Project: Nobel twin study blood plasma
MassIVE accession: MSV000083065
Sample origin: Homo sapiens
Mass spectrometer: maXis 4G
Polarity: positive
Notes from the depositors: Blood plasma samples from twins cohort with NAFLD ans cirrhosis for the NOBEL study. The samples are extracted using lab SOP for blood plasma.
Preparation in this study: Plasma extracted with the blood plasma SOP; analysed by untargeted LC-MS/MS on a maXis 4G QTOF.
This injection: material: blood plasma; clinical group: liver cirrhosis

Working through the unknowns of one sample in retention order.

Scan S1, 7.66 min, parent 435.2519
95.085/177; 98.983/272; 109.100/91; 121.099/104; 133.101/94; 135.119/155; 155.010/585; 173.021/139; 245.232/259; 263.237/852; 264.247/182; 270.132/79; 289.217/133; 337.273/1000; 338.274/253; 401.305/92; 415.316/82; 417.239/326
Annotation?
A weak lead: LPA 18:2, C21H39O7P, [M+H]+.
Peaks:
417.239 C21H38O6P+ (loss of H2O)
337.273 C21H37O3+ (loss of H3PO4)
263.237 C18H31O+
173.021 C3H10O6P+
155.010 C3H8O5P+
133.101 C10H13+
98.983 H4O4P+
95.085 C7H11+

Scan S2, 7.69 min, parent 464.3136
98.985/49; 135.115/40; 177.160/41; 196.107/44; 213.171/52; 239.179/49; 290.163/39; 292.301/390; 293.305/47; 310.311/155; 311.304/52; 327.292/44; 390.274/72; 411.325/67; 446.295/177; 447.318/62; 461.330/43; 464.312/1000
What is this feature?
A weak lead: LPE O-18:2, C23H46NO6P, [M+H]+.

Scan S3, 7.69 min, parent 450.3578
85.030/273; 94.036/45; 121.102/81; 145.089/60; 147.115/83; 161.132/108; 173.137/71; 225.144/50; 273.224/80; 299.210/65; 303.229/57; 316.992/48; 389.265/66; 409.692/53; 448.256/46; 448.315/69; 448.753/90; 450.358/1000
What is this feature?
Best ion formula, uncertain: C27H48NO4+.

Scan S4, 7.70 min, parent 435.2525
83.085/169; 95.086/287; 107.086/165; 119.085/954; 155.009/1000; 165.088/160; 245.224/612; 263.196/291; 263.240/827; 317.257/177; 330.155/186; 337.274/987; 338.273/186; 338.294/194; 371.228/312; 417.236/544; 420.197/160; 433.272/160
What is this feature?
Fragments with one fitting formula: 119.085 C9H11+, 107.086 C8H11+, 83.085 C6H11+. No confident formula. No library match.

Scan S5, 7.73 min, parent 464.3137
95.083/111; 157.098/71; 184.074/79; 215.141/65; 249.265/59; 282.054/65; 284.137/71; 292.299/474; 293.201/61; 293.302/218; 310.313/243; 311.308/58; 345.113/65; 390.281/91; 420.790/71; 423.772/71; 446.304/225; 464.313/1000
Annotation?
A weak lead: LPE O-18:2, C23H46NO6P, [M+H]+.

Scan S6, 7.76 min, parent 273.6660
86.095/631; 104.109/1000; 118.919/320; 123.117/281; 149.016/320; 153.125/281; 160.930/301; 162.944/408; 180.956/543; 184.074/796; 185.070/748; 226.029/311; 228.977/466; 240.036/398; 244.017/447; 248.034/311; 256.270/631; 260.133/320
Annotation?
Likely inorganic or metal-containing ion. This scan alone may not settle the call.

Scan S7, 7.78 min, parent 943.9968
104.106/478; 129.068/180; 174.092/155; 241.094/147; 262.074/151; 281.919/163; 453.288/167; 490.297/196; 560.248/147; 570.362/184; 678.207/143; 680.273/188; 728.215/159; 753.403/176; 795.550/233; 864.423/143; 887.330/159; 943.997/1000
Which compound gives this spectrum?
Fragments with one fitting formula: 104.106 C5H14NO+. Often a marker: 104.106 (choline); isomers are possible. No confident formula. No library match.

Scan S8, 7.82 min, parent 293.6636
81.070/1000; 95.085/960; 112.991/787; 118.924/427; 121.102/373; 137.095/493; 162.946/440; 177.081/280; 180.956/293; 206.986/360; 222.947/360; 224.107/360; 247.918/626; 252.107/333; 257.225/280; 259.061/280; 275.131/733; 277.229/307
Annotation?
Fragments with one fitting formula: 81.070 C6H9+. No confident formula. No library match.

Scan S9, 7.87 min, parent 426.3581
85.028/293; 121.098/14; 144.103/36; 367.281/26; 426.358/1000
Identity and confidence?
The ion is C25H48NO4+. Likely class: Fatty Acyls. This scan alone may not settle the call.
Peaks:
426.358 C25H48NO4+ precursor
85.028 C4H5O2+

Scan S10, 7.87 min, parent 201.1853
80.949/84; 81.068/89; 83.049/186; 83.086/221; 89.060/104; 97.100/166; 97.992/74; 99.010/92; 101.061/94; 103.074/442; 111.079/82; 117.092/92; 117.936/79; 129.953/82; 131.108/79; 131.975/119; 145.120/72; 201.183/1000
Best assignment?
Fragments with one fitting formula: 89.060 C4H9O2+, 83.086 C6H11+. Often a marker: 89.060 (polyethylene glycol unit); isomers are possible. No confident formula. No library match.

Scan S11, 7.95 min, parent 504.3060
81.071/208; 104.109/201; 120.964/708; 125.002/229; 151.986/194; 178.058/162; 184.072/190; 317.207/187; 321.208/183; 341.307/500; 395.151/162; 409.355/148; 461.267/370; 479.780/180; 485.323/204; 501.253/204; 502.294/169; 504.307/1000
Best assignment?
Best ion formula, uncertain: C23H48NNaO7P+.

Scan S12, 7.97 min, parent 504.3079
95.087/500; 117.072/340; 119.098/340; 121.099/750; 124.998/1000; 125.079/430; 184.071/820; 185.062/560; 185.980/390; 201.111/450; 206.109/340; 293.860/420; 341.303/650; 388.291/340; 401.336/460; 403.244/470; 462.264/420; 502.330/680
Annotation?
Best ion formula, uncertain: C23H48NNaO7P+. This scan alone may not settle the call.

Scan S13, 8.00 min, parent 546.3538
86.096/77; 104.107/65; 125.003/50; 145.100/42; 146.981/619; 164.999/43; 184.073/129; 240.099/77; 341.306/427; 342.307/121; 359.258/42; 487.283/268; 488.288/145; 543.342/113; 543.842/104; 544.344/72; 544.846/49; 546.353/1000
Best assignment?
C26H54NNaO7P+; most likely C26H54NO7P as [M+Na]+. No structure assigned. Likely class: Glycerophospholipids.
Peaks:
546.353 C26H54NNaO7P+ precursor
359.258 C23H35O3+
341.306 C21H41O3+
146.981 C2H5NaO4P+
104.107 C5H14NO+
86.096 C5H12N+

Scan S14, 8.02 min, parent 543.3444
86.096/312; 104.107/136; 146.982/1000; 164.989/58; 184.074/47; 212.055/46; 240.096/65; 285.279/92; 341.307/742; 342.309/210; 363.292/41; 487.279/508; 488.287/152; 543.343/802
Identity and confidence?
Fragments with one fitting formula: 104.107 C5H14NO+, 86.096 C5H12N+. No confident formula. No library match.

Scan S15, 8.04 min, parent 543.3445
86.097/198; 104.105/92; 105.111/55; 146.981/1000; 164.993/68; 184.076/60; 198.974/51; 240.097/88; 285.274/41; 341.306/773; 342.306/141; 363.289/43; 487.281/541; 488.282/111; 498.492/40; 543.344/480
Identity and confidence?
Losses from the precursor: C4H8 to 487.281. Fragments with one fitting formula: 86.097 C5H12N+. No confident formula. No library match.

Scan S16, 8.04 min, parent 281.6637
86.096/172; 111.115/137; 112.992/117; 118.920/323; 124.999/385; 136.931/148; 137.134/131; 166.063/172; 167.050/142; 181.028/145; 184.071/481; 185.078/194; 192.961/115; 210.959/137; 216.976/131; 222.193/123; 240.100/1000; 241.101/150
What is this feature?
No confident formula. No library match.

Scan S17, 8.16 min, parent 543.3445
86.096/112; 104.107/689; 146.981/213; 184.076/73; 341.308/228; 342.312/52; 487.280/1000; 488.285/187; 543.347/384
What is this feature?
Losses from the precursor: C4H8 to 487.280. Fragments with one fitting formula: 104.107 C5H14NO+, 86.096 C5H12N+. Often a marker: 104.107 (choline); isomers are possible. No confident formula. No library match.

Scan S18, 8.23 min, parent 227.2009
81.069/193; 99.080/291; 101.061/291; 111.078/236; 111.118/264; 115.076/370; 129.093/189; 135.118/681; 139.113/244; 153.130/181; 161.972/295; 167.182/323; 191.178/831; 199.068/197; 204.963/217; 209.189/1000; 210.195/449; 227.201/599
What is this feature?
The ion is C14H27O2+.

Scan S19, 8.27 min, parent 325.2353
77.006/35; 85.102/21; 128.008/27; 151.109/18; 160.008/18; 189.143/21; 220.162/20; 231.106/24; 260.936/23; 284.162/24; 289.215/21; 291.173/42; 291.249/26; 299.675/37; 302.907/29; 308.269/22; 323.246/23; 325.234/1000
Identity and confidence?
The ion is C17H34NaO4+. Another ion of the same compound would help confirm this.

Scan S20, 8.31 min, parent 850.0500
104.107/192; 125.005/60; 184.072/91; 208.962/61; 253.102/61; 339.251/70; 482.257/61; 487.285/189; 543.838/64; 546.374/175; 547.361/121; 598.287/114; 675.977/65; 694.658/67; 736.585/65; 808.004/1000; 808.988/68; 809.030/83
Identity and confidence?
Losses from the precursor: C3H6 to 808.004. Fragments with one fitting formula: 104.107 C5H14NO+. Often a marker: 104.107 (choline); isomers are possible. No confident formula. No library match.

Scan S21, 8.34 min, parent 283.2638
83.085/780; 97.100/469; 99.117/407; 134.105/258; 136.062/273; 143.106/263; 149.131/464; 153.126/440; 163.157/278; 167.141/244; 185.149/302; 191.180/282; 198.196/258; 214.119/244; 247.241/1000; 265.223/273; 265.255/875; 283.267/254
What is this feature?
The ion is C18H35O2+. Some main peaks are unassigned, so the spectrum may be mixed.

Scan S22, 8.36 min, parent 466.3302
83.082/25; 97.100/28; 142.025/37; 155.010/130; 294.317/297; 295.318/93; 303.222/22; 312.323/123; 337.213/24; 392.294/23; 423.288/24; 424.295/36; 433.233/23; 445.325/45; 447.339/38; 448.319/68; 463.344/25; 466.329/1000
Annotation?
The ion is C23H49NO6P+.

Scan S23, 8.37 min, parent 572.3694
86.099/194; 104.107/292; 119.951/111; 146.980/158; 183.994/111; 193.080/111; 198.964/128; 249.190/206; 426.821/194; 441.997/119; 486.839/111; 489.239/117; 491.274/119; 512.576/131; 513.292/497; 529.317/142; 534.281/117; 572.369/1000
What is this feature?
Best ion formula, uncertain: C28H56NNaO7P+.

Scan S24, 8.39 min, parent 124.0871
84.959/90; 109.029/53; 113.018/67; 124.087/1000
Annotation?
Best ion formula, uncertain: C6H10N3+.

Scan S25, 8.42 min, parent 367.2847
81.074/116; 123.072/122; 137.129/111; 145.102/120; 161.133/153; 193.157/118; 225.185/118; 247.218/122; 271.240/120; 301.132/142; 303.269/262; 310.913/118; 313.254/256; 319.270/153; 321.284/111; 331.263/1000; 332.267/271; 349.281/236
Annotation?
The ion is C22H39O4+.
